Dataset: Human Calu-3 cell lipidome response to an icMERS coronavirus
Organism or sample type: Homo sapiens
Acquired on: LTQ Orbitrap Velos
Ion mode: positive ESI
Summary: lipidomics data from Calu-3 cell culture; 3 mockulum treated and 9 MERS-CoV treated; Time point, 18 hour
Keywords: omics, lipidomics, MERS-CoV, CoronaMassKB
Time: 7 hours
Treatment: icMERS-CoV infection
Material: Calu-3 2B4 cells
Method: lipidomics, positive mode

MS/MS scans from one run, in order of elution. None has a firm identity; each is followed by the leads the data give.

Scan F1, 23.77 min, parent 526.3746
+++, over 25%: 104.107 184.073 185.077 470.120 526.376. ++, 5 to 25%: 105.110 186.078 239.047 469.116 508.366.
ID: Best ion formula, uncertain: C26H55NO7P+. What was isolated is the M+2 isotope of that ion.

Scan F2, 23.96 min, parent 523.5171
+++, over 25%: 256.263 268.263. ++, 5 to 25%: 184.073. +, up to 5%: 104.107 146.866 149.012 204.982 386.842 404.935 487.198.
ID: C33H67N2O2+; most likely C33H66N2O2 as [M+H]+. No structure assigned. Likely class: Fatty Acyls.
Assigned peaks: 104.107 C5H14NO+; 256.263 C16H34NO+; 268.263 C17H34NO+
Ranked candidates for C33H66N2O2 [M+H]+: N-[(hexadecanoylamino)methyl]hexadecanamide, CCCCCCCCCCCCCCCC(=O)NCNC(=O)CCCCCCCCCCCCCCC: 0.48; something else: 0.52

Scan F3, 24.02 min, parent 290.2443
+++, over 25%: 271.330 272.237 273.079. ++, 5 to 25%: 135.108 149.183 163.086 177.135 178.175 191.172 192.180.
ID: Best ion formula, uncertain: C17H33NNaO+. Another ion of the same compound would help confirm this. Some main peaks are unassigned, so the spectrum may be mixed.

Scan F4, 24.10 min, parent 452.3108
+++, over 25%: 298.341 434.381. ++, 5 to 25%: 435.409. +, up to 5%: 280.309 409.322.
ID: Ion formula C22H47NO6P+; adduct and structure open. This scan alone may not settle the call. Some main peaks are unassigned, so the spectrum may be mixed.

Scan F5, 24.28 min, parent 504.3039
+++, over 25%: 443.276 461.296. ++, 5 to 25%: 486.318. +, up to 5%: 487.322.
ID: Ion formula C23H48NNaO7P+; adduct and structure open. This scan alone may not settle the call.

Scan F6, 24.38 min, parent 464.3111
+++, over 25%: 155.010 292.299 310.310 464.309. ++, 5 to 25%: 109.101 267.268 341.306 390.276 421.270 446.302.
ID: C23H47NO6P+; most likely C23H46NO6P as [M+H]+. No structure assigned. Likely class: Glycerophospholipids.
Assigned peaks: 109.101 C8H13+; 155.010 C3H8O5P+; 267.268 C18H35O+; 292.299 C20H38N+; 310.310 C20H40NO+; 341.306 C21H41O3+; 390.276 C20H41NO4P+ (loss of C3H6O2); 421.270 C21H42O6P+ (loss of C2H5N); 446.302 C23H45NO5P+ (loss of H2O); 464.309 C23H47NO6P+ (precursor)

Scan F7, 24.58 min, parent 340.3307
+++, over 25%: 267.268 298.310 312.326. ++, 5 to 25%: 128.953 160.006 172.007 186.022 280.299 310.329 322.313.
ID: Formula candidates: C20H42N3O+ (score 0.47, explains 54%). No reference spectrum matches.

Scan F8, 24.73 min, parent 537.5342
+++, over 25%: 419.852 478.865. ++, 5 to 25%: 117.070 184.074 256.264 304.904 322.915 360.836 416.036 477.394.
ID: By mass alone: 117.070 C9H9+. Formula: undetermined. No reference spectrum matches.

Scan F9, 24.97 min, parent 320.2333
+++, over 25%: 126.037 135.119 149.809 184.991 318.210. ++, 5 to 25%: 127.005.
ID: Best ion formula, uncertain: C18H35KNO+. Another ion of the same compound would help confirm this.

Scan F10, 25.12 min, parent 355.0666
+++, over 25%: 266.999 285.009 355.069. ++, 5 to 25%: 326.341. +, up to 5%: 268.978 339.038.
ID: Likely siloxane background ion.

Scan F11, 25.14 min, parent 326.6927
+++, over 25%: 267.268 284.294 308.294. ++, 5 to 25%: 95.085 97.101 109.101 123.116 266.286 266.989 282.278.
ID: By mass alone: 123.116 C9H15+, 109.101 C8H13+, 97.101 C7H13+, 95.085 C7H11+. Formula: undetermined. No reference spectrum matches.

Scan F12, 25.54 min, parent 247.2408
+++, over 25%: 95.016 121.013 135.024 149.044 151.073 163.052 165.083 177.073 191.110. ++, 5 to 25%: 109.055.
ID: Ion formula C18H31+; adduct and structure open. This scan alone may not settle the call. Some main peaks are unassigned, so the spectrum may be mixed.

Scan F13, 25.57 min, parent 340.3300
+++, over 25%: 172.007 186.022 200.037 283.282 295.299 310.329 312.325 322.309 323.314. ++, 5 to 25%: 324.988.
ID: Formula: undetermined. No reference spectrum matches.

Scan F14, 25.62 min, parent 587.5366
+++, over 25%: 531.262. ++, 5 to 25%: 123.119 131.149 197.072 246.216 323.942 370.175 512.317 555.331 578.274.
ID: Best ion formula, uncertain: C39H71O3+. Another ion of the same compound would help confirm this.

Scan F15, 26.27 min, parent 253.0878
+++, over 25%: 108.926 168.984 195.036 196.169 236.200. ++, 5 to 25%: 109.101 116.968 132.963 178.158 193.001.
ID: By mass alone: 109.101 C8H13+. Formula: undetermined. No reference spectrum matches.

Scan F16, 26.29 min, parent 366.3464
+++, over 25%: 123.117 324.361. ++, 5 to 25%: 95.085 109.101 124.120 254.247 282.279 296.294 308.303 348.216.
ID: By mass alone: 123.117 C9H15+, 109.101 C8H13+, 95.085 C7H11+. Formula: undetermined. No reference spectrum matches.

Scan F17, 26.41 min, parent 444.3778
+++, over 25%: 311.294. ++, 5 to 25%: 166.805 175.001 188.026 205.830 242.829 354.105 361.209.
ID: Formula candidates: C24H50N3O4+ (score 0.18, explains 45%). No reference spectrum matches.

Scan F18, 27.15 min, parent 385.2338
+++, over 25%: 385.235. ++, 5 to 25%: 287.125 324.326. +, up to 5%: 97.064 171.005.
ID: Ion formula C22H34NaO4+; adduct and structure open.

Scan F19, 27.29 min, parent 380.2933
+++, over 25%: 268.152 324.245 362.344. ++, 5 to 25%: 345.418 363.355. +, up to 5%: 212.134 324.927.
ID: Ion formula C26H38NO+; adduct and structure open. This scan alone may not settle the call.

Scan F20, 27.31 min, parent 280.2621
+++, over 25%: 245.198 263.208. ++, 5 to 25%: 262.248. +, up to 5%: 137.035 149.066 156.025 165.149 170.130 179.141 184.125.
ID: Ion formula C18H34NO+; adduct and structure open. This scan alone may not settle the call. Some main peaks are unassigned, so the spectrum may be mixed.

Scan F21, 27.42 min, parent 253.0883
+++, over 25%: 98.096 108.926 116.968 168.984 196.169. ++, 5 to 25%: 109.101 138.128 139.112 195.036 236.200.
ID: By mass alone: 139.112 C9H15O+, 109.101 C8H13+. Formula: undetermined. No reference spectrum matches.

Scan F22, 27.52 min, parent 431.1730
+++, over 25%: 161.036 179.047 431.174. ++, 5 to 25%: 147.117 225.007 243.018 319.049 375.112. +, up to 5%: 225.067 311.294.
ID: Best ion formula, uncertain: C20H33O6P2+.
Assigned peaks: 147.117 C11H15+; 161.036 C6H10O3P+; 225.007 C6H11O5P2+; 243.018 C6H13O6P2+; 319.049 C12H17O6P2+; 375.112 C16H25O6P2+ (loss of C4H8); 431.174 C20H33O6P2+ (precursor)
Ranked candidates for C20H32O6P2 [M+H]+: COP1OCC2(CO1)COP(Oc1ccc(C(C)(C)C)cc1C(C)(C)C)OC2 (in silico): 0.18; something else: 0.82

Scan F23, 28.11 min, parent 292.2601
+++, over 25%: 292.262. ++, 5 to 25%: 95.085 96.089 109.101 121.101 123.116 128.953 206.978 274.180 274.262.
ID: Best ion formula, uncertain: C17H35NNaO+. Another ion of the same compound would help confirm this.

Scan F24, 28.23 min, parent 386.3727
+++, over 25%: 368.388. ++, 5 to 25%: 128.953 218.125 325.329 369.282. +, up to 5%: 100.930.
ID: Ion formula C22H48N3O2+; adduct and structure open. This scan alone may not settle the call.

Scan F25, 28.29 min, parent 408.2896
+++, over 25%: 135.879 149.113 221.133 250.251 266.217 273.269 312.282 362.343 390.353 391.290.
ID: Ion formula C24H42NO2S+; adduct and structure open. This scan alone may not settle the call.

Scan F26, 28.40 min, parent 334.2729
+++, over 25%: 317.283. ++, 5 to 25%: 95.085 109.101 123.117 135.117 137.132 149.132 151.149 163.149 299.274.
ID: Best ion formula, uncertain: C21H36NO2+.

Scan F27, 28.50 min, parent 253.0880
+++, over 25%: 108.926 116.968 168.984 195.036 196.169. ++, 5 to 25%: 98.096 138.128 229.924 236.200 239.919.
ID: Formula: undetermined. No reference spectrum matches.

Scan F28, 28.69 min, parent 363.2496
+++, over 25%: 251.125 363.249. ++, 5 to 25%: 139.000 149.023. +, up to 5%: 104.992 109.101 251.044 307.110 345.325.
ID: Likely Bis(2-ethylhexyl), CCCCC(CC)COC(=O)C=CC(=O)OCC(CC)CCCC (C20H36O4, [M+Na]+). Likely class: Fatty Acyls.
Assigned peaks: 139.000 C4H4NaO4+; 251.125 C12H20NaO4+; 363.249 C20H36NaO4+ (precursor)
Ranked candidates for C20H36O4 [M+Na]+: Bis(2-ethylhexyl), CCCCC(CC)COC(=O)C=CC(=O)OCC(CC)CCCC: 0.75; 2-Butenedioic acid (2Z)-, dioctyl ester, CCCCCCCCOC(=O)C=CC(=O)OCCCCCCCC: 0.07; bis(6-methylheptyl) (Z)-but-2-enedioate, CC(C)CCCCCOC(=O)C=CC(=O)OCCCCCC(C)C: 0.03; something else: 0.15

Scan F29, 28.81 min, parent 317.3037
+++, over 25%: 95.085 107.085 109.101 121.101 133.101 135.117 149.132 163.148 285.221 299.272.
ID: Best ion formula, uncertain: C19H41O3+. This scan alone may not settle the call.

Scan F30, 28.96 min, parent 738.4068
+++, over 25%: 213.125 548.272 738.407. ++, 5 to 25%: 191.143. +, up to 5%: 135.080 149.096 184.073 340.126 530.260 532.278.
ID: Formula candidates: C35H66NO11P2+ (score 0.53, explains 100%). The first would be C35H65NO11P2 as [M+H]+. Under C35H66NO11P2+: main product ions: 213.125 C8H22O4P+, 191.143 C13H19O+, 135.080 C9H11O+. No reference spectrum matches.
